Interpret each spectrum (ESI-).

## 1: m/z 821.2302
  93.033 / 175
  239.035 / 89
  241.050 / 102 C14H9O4-
  269.046 / 244 C15H9O5-
  297.040 / 228 C16H9O6-
  361.072 / 103 C21H13O6-
  373.071 / 92
  389.067 / 392 C22H13O7-
  390.073 / 112
  391.083 / 76 C22H15O7-
  417.062 / 134 C23H13O8-
  418.069 / 429
  419.077 / 519
  512.111 / 230
  513.119 / 214 C29H21O9-
  727.188 / 868 C35H35O17- (loss of C6H6O)
  728.192 / 149
  821.229 / 1000 precursor
Result: Best ion formula, uncertain: C41H41O18-. Estimated probability 0.61. Collision energy 27.5.

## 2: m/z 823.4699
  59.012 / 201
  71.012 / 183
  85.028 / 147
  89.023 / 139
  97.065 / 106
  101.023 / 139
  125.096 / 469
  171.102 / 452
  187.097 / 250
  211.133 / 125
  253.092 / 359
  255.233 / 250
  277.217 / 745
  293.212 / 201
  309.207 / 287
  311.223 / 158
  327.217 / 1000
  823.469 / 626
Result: Best ion formula, uncertain: C40H71O17-. Collision energy 27.5.

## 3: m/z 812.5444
  78.958 / 45
  279.233 / 699 C18H31O2-
  280.236 / 51
  293.212 / 1000 C18H29O3-
  294.216 / 70
  504.310 / 277 C25H47NO7P-
  505.312 / 31
Result: Best ion formula, uncertain: C44H79NO10P-. Collision energy 27.5.

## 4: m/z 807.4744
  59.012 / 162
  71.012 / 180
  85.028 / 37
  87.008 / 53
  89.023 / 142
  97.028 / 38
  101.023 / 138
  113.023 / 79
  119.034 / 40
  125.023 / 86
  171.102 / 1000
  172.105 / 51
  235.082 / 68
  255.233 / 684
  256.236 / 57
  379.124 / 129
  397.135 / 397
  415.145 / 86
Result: Likely formula C40H72O16 ([M-H]-, ion C40H71O16-). Collision energy 27.5.

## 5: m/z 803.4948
  59.012 / 55
  71.013 / 40
  80.964 / 48
  101.023 / 38
  111.080 / 81
  195.138 / 107
  223.133 / 35
  253.093 / 146 C9H17O8-
  275.201 / 43
  291.196 / 1000 C18H27O3-
  292.200 / 80
  293.212 / 763
  294.216 / 57
  527.286 / 59 C27H43O10-
Result: Best ion formula, uncertain: C45H71O12-. Estimated probability 0.68. Collision energy 27.5.

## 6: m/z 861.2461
  163.003 / 129
  211.040 / 103 C13H7O3-
  213.055 / 93
  215.034 / 118
  241.050 / 112
  255.030 / 98
  256.037 / 152
  257.046 / 181 C14H9O5-
  267.030 / 225
  283.025 / 685
  284.032 / 171
  285.040 / 224
  311.020 / 218
  312.028 / 785
  313.035 / 677 C16H9O7-
  406.069 / 942 C22H14O8-•
  767.205 / 208 C34H39O20- (loss of C6H6O)
  861.245 / 1000 precursor
Result: Best ion formula, uncertain: C40H45O21-. Estimated probability 0.59. Collision energy 27.5.

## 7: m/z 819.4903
  59.013 / 72
  71.013 / 64
  101.023 / 48
  163.112 / 46
  191.144 / 51
  195.139 / 109
  197.118 / 70
  209.118 / 78
  223.134 / 70 C13H19O3-
  245.191 / 85 C17H25O-
  253.093 / 202 C9H17O8-
  275.201 / 75 C18H27O2-
  289.181 / 493 C18H25O3-
  291.197 / 237 C18H27O3-
  293.212 / 1000 C18H29O3-
  294.215 / 67
  307.191 / 397 C18H27O4-
  309.207 / 100 C18H29O4-
Result: Best ion formula, uncertain: C45H71O13-. Estimated probability 0.58. Collision energy 27.5.

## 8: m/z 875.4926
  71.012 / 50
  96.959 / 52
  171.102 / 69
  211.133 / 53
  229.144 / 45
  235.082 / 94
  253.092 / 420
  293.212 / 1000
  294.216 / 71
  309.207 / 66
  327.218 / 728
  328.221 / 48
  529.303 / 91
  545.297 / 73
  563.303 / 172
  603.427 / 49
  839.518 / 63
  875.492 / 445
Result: Best ion formula, uncertain: C45H76ClO14-. Collision energy 27.5.

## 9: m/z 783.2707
  57.033 / 325
  59.012 / 1000
  71.012 / 126
  73.028 / 39
  85.028 / 136
  89.023 / 47
  96.959 / 64
  99.044 / 297
  101.023 / 173
  113.023 / 119 C3H3N3O2-•
  125.024 / 85
  149.044 / 34
  161.044 / 70
  269.103 / 43 C13H17O6-
  311.114 / 56 C15H19O7-
  413.146 / 138
Result: Best ion formula, uncertain: C41H43N4O10S-. Estimated probability 0.88. Collision energy 27.5.

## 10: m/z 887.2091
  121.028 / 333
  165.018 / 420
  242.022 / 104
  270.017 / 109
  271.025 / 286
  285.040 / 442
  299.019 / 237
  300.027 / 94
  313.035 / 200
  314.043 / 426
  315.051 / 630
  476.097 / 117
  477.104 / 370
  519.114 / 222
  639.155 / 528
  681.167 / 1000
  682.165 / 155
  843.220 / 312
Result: Likely formula C37H44O25 ([M-H]-, ion C37H43O25-). Collision energy 27.5.

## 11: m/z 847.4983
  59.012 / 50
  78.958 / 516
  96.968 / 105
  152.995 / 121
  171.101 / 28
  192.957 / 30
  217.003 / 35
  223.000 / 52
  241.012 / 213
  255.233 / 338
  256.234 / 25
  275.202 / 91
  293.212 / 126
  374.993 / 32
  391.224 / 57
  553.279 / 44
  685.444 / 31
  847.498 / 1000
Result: The ion is C43H76O14P-. Collision energy 27.5.

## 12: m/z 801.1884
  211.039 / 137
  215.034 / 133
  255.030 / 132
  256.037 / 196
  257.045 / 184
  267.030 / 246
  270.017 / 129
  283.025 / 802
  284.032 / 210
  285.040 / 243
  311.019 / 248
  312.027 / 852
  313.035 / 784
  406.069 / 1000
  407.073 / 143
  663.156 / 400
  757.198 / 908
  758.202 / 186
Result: Likely formula C37H38O20 ([M-H]-, ion C37H37O20-). Collision energy 27.5.

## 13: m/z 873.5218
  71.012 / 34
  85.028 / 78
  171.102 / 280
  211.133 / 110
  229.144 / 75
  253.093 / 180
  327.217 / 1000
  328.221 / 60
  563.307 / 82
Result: Best ion formula, uncertain: C45H77O16-. Collision energy 27.5.

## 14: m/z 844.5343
  71.049 / 55
  78.958 / 215
  152.995 / 55
  171.102 / 50
  195.139 / 207
  221.154 / 140 C14H21O2-
  223.170 / 67
  224.069 / 65 C7H15NO5P-
  233.154 / 79
  251.165 / 327 C15H23O3-
  273.186 / 51 C18H25O2-
  277.217 / 136
  291.197 / 148 C18H27O3-
  295.228 / 553 C18H31O3-
  309.207 / 887 C18H29O4-
  310.211 / 84
  520.305 / 1000 C25H47NO8P-
  521.310 / 104
Result: Likely the lipid PS 36:3 (C42H76NO10P, [M+CH3COO]-). Estimated probability 0.75. Collision energy 27.5.

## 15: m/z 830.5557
  83.049 / 33
  127.075 / 62
  129.055 / 163
  277.217 / 175 C18H29O2-
  295.228 / 31
  313.238 / 1000 C18H33O4-
  314.242 / 71
  502.294 / 87 C25H45NO7P-
Result: Best ion formula, uncertain: C44H81NO11P-. Estimated probability 0.61. Collision energy 27.5.

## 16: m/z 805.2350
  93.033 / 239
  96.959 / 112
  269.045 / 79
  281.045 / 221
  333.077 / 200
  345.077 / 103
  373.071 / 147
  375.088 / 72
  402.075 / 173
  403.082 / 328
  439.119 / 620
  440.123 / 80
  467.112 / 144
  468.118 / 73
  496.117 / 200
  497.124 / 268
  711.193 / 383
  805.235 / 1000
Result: Best ion formula, uncertain: C41H41O17-. Collision energy 27.5.

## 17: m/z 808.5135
  78.958 / 58
  165.128 / 220
  247.206 / 108
  273.186 / 63 C18H25O2-
  277.217 / 700 C18H29O2-
  278.220 / 43
  291.197 / 1000 C18H27O3-
  292.200 / 61
  502.294 / 304 C25H45NO7P-
Result: Best ion formula, uncertain: C44H75NO10P-. Estimated probability 0.51. Collision energy 27.5.

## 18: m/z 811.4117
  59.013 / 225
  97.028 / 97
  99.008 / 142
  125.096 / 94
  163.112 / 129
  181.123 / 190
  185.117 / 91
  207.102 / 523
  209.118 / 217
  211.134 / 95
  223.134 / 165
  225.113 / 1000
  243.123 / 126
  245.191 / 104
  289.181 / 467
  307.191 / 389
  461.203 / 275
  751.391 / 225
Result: Best ion formula, uncertain: C41H63O16-. Collision energy 27.5.

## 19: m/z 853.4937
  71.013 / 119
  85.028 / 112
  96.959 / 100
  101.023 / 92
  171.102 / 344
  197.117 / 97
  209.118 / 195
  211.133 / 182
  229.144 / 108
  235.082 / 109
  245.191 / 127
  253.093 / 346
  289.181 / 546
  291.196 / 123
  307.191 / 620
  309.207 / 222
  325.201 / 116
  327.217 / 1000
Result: Best ion formula, uncertain: C45H73O15-. Collision energy 27.5.

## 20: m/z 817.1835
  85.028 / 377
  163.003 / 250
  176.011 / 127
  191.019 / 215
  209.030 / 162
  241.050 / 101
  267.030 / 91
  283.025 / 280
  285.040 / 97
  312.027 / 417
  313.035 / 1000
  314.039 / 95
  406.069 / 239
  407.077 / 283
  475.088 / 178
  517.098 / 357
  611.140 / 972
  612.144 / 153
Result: Best ion formula, uncertain: C37H37O21-. Collision energy 27.5.

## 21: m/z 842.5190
  71.049 / 96
  78.958 / 56
  137.096 / 84
  171.102 / 208
  251.165 / 93 C15H23O3-
  291.196 / 219 C18H27O3-
  293.213 / 124 C18H29O3-
  309.207 / 1000 C18H29O4-
  310.211 / 53
  518.289 / 185 C25H45NO8P-
Result: Best ion formula, uncertain: C44H77NO12P-. Class: Glycerophospholipids. Estimated probability 0.81. Collision energy 27.5.

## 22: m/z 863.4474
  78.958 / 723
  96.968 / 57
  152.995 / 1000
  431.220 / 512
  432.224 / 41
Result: The ion is C42H73O14P2-. Collision energy 27.5.

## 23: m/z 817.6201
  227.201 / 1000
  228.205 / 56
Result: Likely formula C47H82O7 ([M+CH3COO]-, ion C49H85O9-). Collision energy 27.5.

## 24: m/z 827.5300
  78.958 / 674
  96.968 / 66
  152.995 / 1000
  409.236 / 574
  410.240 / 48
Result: Best ion formula, uncertain: C41H80O14P-. Collision energy 27.5.

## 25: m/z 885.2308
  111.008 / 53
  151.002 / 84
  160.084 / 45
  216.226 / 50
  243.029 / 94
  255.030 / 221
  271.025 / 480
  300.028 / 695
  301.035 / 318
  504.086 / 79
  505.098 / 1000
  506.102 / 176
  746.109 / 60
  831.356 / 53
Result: Likely formula C38H48O25 ([M-H-H2O]-, ion C38H45O24-). Collision energy 27.5.

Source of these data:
Study organism: Cucurbita moschata
Acquired on: Q Exactive
Title: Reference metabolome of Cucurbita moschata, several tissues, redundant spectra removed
